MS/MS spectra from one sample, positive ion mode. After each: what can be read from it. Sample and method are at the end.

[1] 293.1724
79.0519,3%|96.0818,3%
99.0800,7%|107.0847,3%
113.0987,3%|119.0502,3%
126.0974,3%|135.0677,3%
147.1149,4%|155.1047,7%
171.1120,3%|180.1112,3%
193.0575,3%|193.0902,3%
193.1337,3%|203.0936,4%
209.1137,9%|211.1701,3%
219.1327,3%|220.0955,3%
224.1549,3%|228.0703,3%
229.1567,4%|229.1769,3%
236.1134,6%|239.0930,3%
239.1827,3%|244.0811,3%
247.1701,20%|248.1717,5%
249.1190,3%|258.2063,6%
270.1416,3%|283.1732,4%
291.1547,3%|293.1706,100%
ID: Losses from the precursor: CH2O2 + H2O to 229.1567, C6H10O4 to 147.1149. Best ion formula, uncertain: C15H26NaO4+. This scan alone may not settle the call. Retention time: 3.7 min.

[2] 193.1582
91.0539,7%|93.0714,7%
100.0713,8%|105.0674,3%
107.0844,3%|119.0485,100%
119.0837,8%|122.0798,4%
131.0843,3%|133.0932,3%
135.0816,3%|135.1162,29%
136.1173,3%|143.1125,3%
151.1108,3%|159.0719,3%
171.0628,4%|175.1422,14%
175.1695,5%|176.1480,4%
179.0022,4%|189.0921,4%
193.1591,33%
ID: The ion is C13H21O+. This scan alone may not settle the call. Retention time: 3.7 min.

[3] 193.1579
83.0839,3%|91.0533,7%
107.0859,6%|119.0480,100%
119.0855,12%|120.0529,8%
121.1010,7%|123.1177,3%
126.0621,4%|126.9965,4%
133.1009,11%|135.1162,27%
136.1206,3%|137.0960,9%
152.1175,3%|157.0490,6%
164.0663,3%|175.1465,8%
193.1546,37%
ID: Fragment formulas: 135.1162 C10H15+, 133.1009 C10H13+, 119.0855 C9H11+. Best ion formula, uncertain: C13H21O+. Retention time: 3.7 min.
